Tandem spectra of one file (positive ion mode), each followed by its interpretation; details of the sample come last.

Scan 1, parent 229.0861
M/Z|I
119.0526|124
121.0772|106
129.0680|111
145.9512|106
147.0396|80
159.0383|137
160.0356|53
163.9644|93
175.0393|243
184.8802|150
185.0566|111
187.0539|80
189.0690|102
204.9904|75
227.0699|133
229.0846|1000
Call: Composition C14H13O3+; not identified further. This scan alone may not settle the call. It comes off at 12.2 min.

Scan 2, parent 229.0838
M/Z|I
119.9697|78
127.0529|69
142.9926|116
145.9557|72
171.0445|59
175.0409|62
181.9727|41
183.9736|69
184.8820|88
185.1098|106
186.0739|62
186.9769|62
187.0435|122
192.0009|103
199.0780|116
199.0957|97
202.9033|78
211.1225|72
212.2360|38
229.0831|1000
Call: Tentative composition C14H13O3+. This scan alone may not settle the call. It comes off at 12.2 min.

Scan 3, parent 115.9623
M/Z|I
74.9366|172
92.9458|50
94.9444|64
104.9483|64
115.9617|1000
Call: Likely inorganic or metal-containing ion. (p = 0.80). It comes off at 12.2 min.

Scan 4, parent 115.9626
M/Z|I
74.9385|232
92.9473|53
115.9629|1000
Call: Likely inorganic or metal-containing ion. This scan alone may not settle the call. (p = 0.78). It comes off at 12.3 min.

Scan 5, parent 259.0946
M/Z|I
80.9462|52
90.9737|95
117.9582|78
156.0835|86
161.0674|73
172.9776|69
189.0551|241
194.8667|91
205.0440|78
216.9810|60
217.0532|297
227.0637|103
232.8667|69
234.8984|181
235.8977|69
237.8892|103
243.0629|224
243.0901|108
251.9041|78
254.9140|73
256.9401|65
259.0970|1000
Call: Composition C15H15O4+; not identified further. This scan alone may not settle the call. It comes off at 12.3 min.

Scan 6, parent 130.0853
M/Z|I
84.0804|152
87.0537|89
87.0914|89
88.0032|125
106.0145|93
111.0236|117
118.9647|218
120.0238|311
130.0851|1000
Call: Composition C6H12NO2+; not identified further. This scan alone may not settle the call. It comes off at 12.3 min.

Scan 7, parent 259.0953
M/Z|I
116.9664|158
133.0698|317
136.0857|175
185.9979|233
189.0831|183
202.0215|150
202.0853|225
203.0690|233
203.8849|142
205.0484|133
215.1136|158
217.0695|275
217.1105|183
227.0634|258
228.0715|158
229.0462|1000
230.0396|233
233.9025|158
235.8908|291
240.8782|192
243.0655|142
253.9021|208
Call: Composition C15H15O4+; not identified further. This scan alone may not settle the call. Some main peaks are unassigned, so the spectrum may be mixed. It comes off at 12.3 min.

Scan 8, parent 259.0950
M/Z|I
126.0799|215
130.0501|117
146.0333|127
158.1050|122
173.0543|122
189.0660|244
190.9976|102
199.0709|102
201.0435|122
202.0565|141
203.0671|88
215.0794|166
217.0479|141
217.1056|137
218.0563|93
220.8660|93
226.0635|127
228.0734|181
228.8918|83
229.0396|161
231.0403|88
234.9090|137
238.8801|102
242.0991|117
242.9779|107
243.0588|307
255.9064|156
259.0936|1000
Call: Tentative composition C15H15O4+. Some main peaks are unassigned, so the spectrum may be mixed. It comes off at 12.3 min.

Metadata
Sample origin: Citrus sinensis
Instrument: maXis 4G
Preparation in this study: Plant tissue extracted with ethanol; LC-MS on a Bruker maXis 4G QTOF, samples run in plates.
Hlb disease rating: 3
Strain: Parson Brown
Health: Sick
Genotype: rootstock: Sour Orange
Material: Roots
Data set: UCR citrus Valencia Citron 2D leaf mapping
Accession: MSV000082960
